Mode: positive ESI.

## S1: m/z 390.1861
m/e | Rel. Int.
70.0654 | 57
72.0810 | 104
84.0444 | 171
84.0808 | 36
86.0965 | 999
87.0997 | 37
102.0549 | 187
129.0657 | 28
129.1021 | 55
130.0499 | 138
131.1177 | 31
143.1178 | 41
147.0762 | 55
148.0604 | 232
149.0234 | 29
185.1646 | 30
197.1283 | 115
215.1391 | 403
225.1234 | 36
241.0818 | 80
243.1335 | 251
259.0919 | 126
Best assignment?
[M+H]+ of C16H27N3O8; a weak lead is Leu-Glu-Glu, CC(C)CC(N)C(=O)NC(CCC(=O)O)C(=O)NC(CCC(=O)O)C(=O)O or something close to it. Retention 31 s.
Chance of each structure for C16H27N3O8 [M+H]+: Leu-Glu-Glu, CC(C)CC(N)C(=O)NC(CCC(=O)O)C(=O)NC(CCC(=O)O)C(=O)O: 40% | Ile-Glu-Glu, CCC(C)C(N)C(=O)NC(CCC(=O)O)C(=O)NC(CCC(=O)O)C(=O)O: 6% | other: 54%
Fragment ions: 259.0919 C10H15N2O6+ | 243.1335 C11H19N2O4+ | 241.0818 C10H13N2O5+ | 215.1391 C10H19N2O3+ | 197.1283 C10H17N2O2+ | 148.0604 C5H10NO4+ | 147.0762 C5H11N2O3+ | 143.1178 C7H15N2O+ | 130.0499 C5H8NO3+ | 129.1021 C6H13N2O+ | 102.0549 C4H8NO2+ | 86.0965 C5H12N+ | 84.0444 C4H6NO+ | 72.0810 C4H10N+ | 70.0654 C4H8N+

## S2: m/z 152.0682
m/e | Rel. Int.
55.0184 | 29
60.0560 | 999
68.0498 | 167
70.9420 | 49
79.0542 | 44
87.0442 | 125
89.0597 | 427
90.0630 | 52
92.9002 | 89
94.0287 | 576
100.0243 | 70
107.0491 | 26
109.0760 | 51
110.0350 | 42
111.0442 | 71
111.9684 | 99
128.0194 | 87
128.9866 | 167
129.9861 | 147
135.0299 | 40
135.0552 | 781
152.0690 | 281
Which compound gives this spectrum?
C6H11NNaO2+; most likely C6H11NO2 as [M+Na]+. No structure assigned. This ion alone may not settle the call. Retention 28 s.
Fragment ions: 152.0690 C6H11NNaO2+ precursor | 111.0442 C6H7O2+ loss of H4NNa | 89.0597 C4H9O2+ loss of C2H2NNa | 87.0442 C4H7O2+ loss of C2H4NNa | 79.0542 C6H7+ loss of H4NNaO2 | 68.0498 C4H6N+ loss of C2H5NaO2

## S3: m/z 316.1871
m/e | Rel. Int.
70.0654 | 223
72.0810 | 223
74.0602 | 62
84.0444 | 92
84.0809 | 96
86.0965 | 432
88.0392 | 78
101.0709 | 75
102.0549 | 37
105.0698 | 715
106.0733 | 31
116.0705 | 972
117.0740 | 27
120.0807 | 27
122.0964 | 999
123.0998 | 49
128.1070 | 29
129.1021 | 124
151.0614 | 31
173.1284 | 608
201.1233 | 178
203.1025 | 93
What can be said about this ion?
C14H26N3O5+; most likely C14H25N3O5 as [M+H]+. No structure assigned. Retention 38 s.
Chance of each structure for C14H25N3O5 [M+H]+: Ile-Ser-Pro, CCC(C)C(N)C(=O)NC(CO)C(=O)N1CCCC1C(=O)O: 18% | other: 82%
Fragment ions: 203.1025 C8H15N2O4+ | 201.1233 C9H17N2O3+ | 173.1284 C8H17N2O2+ | 129.1021 C6H13N2O+ | 122.0964 C8H12N+ | 116.0705 C5H10NO2+ | 105.0698 C8H9+ | 101.0709 C4H9N2O+ | 88.0392 C3H6NO2+ | 86.0965 C5H12N+ | 84.0809 C5H10N+ | 84.0444 C4H6NO+ | 74.0602 C3H8NO+ | 72.0810 C4H10N+ | 70.0654 C4H8N+

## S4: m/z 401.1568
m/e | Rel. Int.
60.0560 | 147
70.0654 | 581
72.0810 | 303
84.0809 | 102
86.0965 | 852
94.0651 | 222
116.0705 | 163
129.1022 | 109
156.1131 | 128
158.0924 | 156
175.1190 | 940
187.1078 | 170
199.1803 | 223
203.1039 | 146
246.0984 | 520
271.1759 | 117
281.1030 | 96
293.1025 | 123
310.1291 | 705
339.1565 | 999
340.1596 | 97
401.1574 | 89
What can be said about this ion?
Fragments with one fitting formula: 116.0705 C5H10NO2+, 94.0651 C6H8N+, 86.0965 C5H12N+, 84.0809 C5H10N+, 72.0810 C4H10N+, 70.0654 C4H8N+. Possible markers: 86.0965 (leucine or isoleucine immonium), 70.0654 (proline immonium). No formula scored well. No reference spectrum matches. Retention 30 s.

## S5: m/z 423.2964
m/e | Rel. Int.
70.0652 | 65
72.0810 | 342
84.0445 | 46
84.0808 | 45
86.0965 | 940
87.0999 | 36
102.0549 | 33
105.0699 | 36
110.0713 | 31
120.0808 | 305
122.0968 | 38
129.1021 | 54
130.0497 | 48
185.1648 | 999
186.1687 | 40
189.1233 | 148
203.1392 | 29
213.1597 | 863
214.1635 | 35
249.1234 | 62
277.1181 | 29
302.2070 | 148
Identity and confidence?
Fragments with one fitting formula: 120.0808 C8H10N+, 86.0965 C5H12N+, 72.0810 C4H10N+, 70.0652 C4H8N+. Possible markers: 120.0808 (phenylalanine immonium), 86.0965 (leucine or isoleucine immonium). Formula candidates: C22H39N4O4+ 0.25. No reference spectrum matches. Retention 39 s.

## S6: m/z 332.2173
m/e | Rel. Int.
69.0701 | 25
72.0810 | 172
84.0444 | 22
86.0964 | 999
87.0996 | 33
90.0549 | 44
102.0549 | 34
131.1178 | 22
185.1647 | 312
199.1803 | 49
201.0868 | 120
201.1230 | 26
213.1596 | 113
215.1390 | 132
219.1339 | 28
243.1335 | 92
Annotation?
[M+H]+ of C15H29N3O5; a weak lead is Leu-Val-Thr, CC(C)CC(N)C(=O)NC(C(=O)NC(C(=O)O)C(C)O)C(C)C or something close to it. Likely class: Polypeptides. Retention 36 s.
Chance of each structure for C15H29N3O5 [M+H]+: Leu-Val-Thr, CC(C)CC(N)C(=O)NC(C(=O)NC(C(=O)O)C(C)O)C(C)C: 9% | Val-Leu-Thr, CC(C)CC(NC(=O)C(N)C(C)C)C(=O)NC(C(=O)O)C(C)O: 5% | Ile-Val-Thr, CCC(C)C(N)C(=O)NC(C(=O)NC(C(=O)O)C(C)O)C(C)C: 4% | other: 82%
Fragment ions: 243.1335 C11H19N2O4+ loss of C4H11NO | 215.1390 C10H19N2O3+ | 213.1596 C11H21N2O2+ | 201.0868 C8H13N2O4+ | 199.1803 C11H23N2O+ | 185.1647 C10H21N2O+ | 90.0549 C3H8NO2+ | 86.0964 C5H12N+ | 72.0810 C4H10N+

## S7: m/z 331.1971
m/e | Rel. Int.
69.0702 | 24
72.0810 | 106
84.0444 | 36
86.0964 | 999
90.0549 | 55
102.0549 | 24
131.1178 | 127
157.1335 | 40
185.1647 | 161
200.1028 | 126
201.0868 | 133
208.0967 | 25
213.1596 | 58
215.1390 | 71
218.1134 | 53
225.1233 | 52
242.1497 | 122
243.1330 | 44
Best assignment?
[M+H]+ of C14H26N4O5; a weak lead is Leu-Gln-Ala, CC(C)CC(N)C(=O)NC(CCC(N)=O)C(=O)NC(C)C(=O)O or something close to it. Retention 34 s.
Fragment ions: 243.1330 C11H19N2O4+ loss of C3H8N2O | 242.1497 C11H20N3O3+ loss of C3H7NO2 | 225.1233 C11H17N2O3+ | 218.1134 C8H16N3O4+ | 215.1390 C10H19N2O3+ | 213.1596 C11H21N2O2+ | 201.0868 C8H13N2O4+ | 200.1028 C8H14N3O3+ | 185.1647 C10H21N2O+ | 131.1178 C6H15N2O+ | 90.0549 C3H8NO2+ | 86.0964 C5H12N+ | 72.0810 C4H10N+

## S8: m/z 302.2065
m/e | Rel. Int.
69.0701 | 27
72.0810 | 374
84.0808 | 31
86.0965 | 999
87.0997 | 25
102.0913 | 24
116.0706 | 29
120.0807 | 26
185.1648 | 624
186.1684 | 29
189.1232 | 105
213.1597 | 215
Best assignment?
[M+H]+ of C14H27N3O4; a weak lead is Ile-Val-Ala, CCC(C)C(N)C(=O)NC(C(=O)NC(C)C(=O)O)C(C)C or something close to it. Likely class: Polypeptides. Retention 39 s.
Chance of each structure for C14H27N3O4 [M+H]+: Ile-Val-Ala, CCC(C)C(N)C(=O)NC(C(=O)NC(C)C(=O)O)C(C)C: 21% | Val-Ile-Ala, CCC(C)C(NC(=O)C(N)C(C)C)C(=O)NC(C)C(=O)O: 4% | Leu-Val-Ala, CC(C)CC(N)C(=O)NC(C(=O)NC(C)C(=O)O)C(C)C: 3% | other: 72%
Fragment ions: 213.1597 C11H21N2O2+ loss of C3H7NO2 | 189.1232 C8H17N2O3+ | 185.1648 C10H21N2O+ | 86.0965 C5H12N+ | 72.0810 C4H10N+

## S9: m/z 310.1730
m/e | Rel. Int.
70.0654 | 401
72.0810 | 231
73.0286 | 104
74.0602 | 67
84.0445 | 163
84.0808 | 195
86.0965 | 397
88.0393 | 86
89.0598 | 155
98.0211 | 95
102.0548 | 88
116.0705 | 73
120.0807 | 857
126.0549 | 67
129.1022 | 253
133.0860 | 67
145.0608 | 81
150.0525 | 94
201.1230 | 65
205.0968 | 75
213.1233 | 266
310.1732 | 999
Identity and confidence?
Fragments with one fitting formula: 145.0608 C5H9N2O3+, 133.0860 C6H13O3+, 116.0705 C5H10NO2+, 102.0548 C4H8NO2+, 89.0598 C4H9O2+, 88.0393 C3H6NO2+, 86.0965 C5H12N+, 84.0808 C5H10N+, 84.0445 C4H6NO+, 74.0602 C3H8NO+, 73.0286 C3H5O2+, 72.0810 C4H10N+, 70.0654 C4H8N+. Possible markers: 89.0598 (polyethylene glycol unit), 86.0965 (leucine or isoleucine immonium), 84.0808 (lysine or pipecolate immonium). No formula scored well. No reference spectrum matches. Retention 31 s.

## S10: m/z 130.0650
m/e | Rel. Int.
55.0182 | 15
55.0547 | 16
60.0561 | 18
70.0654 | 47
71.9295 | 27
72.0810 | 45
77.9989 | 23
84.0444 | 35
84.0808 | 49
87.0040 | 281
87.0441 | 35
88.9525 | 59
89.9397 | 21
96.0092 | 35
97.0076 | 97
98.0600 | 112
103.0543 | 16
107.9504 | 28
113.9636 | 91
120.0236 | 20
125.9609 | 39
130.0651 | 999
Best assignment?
Best ion formula, uncertain: C9H8N+. This spectrum alone may not be enough to confirm it. Retention 35 s.

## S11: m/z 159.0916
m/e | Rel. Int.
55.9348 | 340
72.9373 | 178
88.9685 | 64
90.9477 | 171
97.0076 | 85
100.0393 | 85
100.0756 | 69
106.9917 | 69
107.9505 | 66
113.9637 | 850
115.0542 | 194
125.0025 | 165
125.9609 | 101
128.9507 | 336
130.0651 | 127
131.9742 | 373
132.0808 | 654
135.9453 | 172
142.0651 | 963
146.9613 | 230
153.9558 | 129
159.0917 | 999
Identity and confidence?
The ion is C10H11N2+. Some main peaks are unassigned, so the spectrum may be mixed. Retention 28 s.

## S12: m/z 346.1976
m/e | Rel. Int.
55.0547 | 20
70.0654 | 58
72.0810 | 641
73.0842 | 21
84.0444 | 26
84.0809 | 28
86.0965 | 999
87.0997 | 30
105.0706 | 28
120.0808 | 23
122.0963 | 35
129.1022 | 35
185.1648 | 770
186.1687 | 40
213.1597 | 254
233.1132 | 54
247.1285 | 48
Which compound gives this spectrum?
C15H28N3O6+; most likely C15H27N3O6 as [M+H]+. No structure assigned. Likely class: Polypeptides. Retention 37 s.
Chance of each structure for C15H27N3O6 [M+H]+: Val-Leu-Asp, CC(C)CC(NC(=O)C(N)C(C)C)C(=O)NC(CC(=O)O)C(=O)O: 11% | Val-Ile-Asp, CCC(C)C(NC(=O)C(N)C(C)C)C(=O)NC(CC(=O)O)C(=O)O: 5% | Leu-Val-Asp, CC(C)CC(N)C(=O)NC(C(=O)NC(CC(=O)O)C(=O)O)C(C)C: 3% | other: 81%
Fragment ions: 247.1285 C10H19N2O5+ loss of C5H9NO | 233.1132 C9H17N2O5+ | 213.1597 C11H21N2O2+ | 185.1648 C10H21N2O+ | 86.0965 C5H12N+ | 72.0810 C4H10N+ | 70.0654 C4H8N+

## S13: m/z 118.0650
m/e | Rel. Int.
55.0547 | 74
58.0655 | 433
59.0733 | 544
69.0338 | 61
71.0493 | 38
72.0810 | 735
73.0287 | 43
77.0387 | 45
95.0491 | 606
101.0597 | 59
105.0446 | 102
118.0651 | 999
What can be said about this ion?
The ion is C8H8N+. Retention 36 s.

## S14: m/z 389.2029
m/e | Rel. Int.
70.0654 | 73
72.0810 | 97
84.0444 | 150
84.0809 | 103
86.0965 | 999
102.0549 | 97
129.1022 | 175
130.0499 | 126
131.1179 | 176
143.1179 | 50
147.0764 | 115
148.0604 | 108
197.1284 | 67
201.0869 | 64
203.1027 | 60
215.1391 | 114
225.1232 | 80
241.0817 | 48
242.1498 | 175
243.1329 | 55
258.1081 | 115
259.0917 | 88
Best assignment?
[M+H]+ of C16H28N4O7; a weak lead is Leu-Gln-Glu, CC(C)CC(N)C(=O)NC(CCC(N)=O)C(=O)NC(CCC(=O)O)C(=O)O or something close to it. Retention 27 s.
Chance of each structure for C16H28N4O7 [M+H]+: Ile-Gln-Glu, CCC(C)C(N)C(=O)NC(CCC(N)=O)C(=O)NC(CCC(=O)O)C(=O)O: 17% | Leu-Gln-Glu, CC(C)CC(N)C(=O)NC(CCC(N)=O)C(=O)NC(CCC(=O)O)C(=O)O: 11% | other: 72%
Fragment ions: 259.0917 C10H15N2O6+ | 258.1081 C10H16N3O5+ | 243.1329 C11H19N2O4+ | 242.1498 C11H20N3O3+ | 241.0817 C10H13N2O5+ | 225.1232 C11H17N2O3+ | 215.1391 C10H19N2O3+ | 203.1027 C8H15N2O4+ | 201.0869 C8H13N2O4+ | 197.1284 C10H17N2O2+ | 148.0604 C5H10NO4+ | 147.0764 C5H11N2O3+ | 143.1179 C7H15N2O+ | 131.1179 C6H15N2O+ | 130.0499 C5H8NO3+ | 129.1022 C6H13N2O+ | 102.0549 C4H8NO2+ | 86.0965 C5H12N+ | 84.0809 C5H10N+ | 84.0444 C4H6NO+ | 72.0810 C4H10N+ | 70.0654 C4H8N+

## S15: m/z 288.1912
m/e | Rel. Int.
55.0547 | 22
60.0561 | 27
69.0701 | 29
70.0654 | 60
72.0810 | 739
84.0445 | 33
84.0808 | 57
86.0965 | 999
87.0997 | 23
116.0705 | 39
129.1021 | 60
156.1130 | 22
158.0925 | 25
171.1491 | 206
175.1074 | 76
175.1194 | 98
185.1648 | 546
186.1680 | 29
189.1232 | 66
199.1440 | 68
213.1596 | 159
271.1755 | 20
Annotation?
[M+H]+ of C13H25N3O4; a weak lead is Ile-Val-Gly, CCC(C)C(N)C(=O)NC(C(=O)NCC(=O)O)C(C)C or something close to it. Likely class: Polypeptides. Retention 29 s.
Chance of each structure for C13H25N3O4 [M+H]+: Ile-Val-Gly, CCC(C)C(N)C(=O)NC(C(=O)NCC(=O)O)C(C)C: 43% | Val-Ile-Gly, CCC(C)C(NC(=O)C(N)C(C)C)C(=O)NCC(=O)O: 4% | other: 53%
Fragment ions: 213.1596 C11H21N2O2+ loss of C2H5NO2 | 199.1440 C10H19N2O2+ loss of C3H7NO2 | 189.1232 C8H17N2O3+ loss of C5H9NO | 185.1648 C10H21N2O+ | 175.1074 C7H15N2O3+ | 171.1491 C9H19N2O+ | 129.1021 C6H13N2O+ | 86.0965 C5H12N+ | 84.0808 C5H10N+ | 72.0810 C4H10N+ | 70.0654 C4H8N+

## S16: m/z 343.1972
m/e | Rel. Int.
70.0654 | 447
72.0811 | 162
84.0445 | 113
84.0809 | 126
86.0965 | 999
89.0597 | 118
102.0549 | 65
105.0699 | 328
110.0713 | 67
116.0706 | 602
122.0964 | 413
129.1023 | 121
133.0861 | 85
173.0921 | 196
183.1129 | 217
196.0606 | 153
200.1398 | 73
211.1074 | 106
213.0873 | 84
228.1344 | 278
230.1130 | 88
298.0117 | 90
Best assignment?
[M+H]+ of C15H26N4O5; a weak lead is Leu-Asn-Pro, CC(C)CC(N)C(=O)NC(CC(N)=O)C(=O)N1CCCC1C(=O)O or something close to it. Retention 36 s.
Chance of each structure for C15H26N4O5 [M+H]+: Leu-Asn-Pro, CC(C)CC(N)C(=O)NC(CC(N)=O)C(=O)N1CCCC1C(=O)O: 11% | Ile-Asn-Pro, CCC(C)C(N)C(=O)NC(CC(N)=O)C(=O)N1CCCC1C(=O)O: 6% | other: 83%
Fragment ions: 230.1130 C9H16N3O4+ | 228.1344 C10H18N3O3+ | 213.0873 C9H13N2O4+ | 211.1074 C10H15N2O3+ | 200.1398 C9H18N3O2+ | 196.0606 C9H10NO4+ | 183.1129 C9H15N2O2+ | 173.0921 C7H13N2O3+ | 133.0861 C6H13O3+ | 129.1023 C6H13N2O+ | 122.0964 C8H12N+ | 116.0706 C5H10NO2+ | 110.0713 C5H8N3+ | 105.0699 C8H9+ | 102.0549 C4H8NO2+ | 89.0597 C4H9O2+ | 86.0965 C5H12N+ | 84.0809 C5H10N+ | 84.0445 C4H6NO+ | 72.0811 C4H10N+ | 70.0654 C4H8N+

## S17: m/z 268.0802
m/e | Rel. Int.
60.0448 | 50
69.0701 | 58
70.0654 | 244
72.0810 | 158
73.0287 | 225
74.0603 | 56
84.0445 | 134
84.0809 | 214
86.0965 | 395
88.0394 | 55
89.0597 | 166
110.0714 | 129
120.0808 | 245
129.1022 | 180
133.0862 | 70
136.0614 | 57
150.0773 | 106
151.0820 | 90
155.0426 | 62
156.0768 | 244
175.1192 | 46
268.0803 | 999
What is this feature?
The ion is C11H11N5NaO2+. This ion alone may not settle the call. Retention 31 s.

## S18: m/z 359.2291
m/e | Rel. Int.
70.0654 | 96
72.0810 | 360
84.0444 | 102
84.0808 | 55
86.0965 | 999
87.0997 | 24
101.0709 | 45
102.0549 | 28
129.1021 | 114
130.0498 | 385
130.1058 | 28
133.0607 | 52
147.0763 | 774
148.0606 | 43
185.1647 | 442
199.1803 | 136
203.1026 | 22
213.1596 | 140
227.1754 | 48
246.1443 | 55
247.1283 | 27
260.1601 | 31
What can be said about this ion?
C16H31N4O5+; most likely C16H30N4O5 as [M+H]+. No structure assigned. Likely class: Polypeptides. Retention 29 s.
Chance of each structure for C16H30N4O5 [M+H]+: Val-Leu-Gln, CC(C)CC(NC(=O)C(N)C(C)C)C(=O)NC(CCC(N)=O)C(=O)O: 21% | Val-Ile-Gln, CCC(C)C(NC(=O)C(N)C(C)C)C(=O)NC(CCC(N)=O)C(=O)O: 12% | other: 67%
Fragment ions: 246.1443 C10H20N3O4+ | 227.1754 C12H23N2O2+ | 213.1596 C11H21N2O2+ | 199.1803 C11H23N2O+ | 185.1647 C10H21N2O+ | 148.0606 C5H10NO4+ | 147.0763 C5H11N2O3+ | 133.0607 C4H9N2O3+ | 130.0498 C5H8NO3+ | 129.1021 C6H13N2O+ | 101.0709 C4H9N2O+ | 86.0965 C5H12N+ | 84.0808 C5H10N+ | 84.0444 C4H6NO+ | 72.0810 C4H10N+ | 70.0654 C4H8N+

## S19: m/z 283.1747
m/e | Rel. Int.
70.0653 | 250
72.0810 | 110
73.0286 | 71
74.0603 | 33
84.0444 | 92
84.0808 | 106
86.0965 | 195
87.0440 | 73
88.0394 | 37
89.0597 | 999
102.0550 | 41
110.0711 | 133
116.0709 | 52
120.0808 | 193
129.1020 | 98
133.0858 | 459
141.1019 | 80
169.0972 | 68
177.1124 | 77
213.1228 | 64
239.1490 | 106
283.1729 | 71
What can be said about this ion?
Fragments with one fitting formula: 120.0808 C8H10N+, 116.0709 C5H10NO2+, 89.0597 C4H9O2+, 86.0965 C5H12N+, 84.0808 C5H10N+, 84.0444 C4H6NO+, 73.0286 C3H5O2+, 72.0810 C4H10N+, 70.0653 C4H8N+. Possible markers: 120.0808 (phenylalanine immonium), 89.0597 (polyethylene glycol unit), 86.0965 (leucine or isoleucine immonium). Formula candidates: C13H23N4O3+ 0.11. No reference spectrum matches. Retention 33 s.

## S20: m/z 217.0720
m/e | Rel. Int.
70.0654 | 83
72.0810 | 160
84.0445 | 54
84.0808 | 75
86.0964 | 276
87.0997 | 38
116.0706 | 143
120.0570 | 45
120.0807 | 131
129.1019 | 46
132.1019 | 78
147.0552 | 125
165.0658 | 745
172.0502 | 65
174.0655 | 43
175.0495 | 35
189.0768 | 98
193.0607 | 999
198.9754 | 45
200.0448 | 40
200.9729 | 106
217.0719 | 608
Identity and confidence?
Fragments with one fitting formula: 120.0807 C8H10N+, 116.0706 C5H10NO2+, 86.0964 C5H12N+, 84.0808 C5H10N+, 84.0445 C4H6NO+, 72.0810 C4H10N+, 70.0654 C4H8N+. Possible markers: 86.0964 (leucine or isoleucine immonium). No formula scored well. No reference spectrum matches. Retention 33 s.

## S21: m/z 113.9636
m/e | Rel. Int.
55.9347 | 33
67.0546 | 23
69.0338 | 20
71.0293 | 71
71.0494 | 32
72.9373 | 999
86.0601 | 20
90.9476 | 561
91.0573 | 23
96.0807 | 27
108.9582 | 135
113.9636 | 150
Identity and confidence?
Reads as iron adduct ion (FeC2H4NO+). Retention 33 s.

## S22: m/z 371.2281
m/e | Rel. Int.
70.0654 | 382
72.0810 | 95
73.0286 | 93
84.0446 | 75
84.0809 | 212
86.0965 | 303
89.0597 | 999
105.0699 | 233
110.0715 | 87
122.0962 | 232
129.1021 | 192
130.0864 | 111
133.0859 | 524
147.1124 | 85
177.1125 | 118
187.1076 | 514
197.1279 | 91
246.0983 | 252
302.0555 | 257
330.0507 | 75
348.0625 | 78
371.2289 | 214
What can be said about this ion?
Fragments with one fitting formula: 147.1124 C6H15N2O2+, 130.0864 C6H12NO2+, 122.0962 C8H12N+, 105.0699 C8H9+, 89.0597 C4H9O2+, 86.0965 C5H12N+, 84.0809 C5H10N+, 84.0446 C4H6NO+, 73.0286 C3H5O2+, 72.0810 C4H10N+, 70.0654 C4H8N+. Possible markers: 89.0597 (polyethylene glycol unit), 86.0965 (leucine or isoleucine immonium), 84.0809 (lysine or pipecolate immonium). Formula candidates: C17H31N4O5+ 0.28. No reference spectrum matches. Retention 38 s.

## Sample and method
Source given for the study: environmental samples
Instrument: Q Exactive
Study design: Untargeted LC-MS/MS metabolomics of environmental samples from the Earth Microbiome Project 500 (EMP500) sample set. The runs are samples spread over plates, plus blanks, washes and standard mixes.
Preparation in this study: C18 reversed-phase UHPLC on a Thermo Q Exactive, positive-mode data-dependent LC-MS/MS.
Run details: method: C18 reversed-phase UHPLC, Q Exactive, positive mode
Dataset: EMP 500 Metabolomics
Tags: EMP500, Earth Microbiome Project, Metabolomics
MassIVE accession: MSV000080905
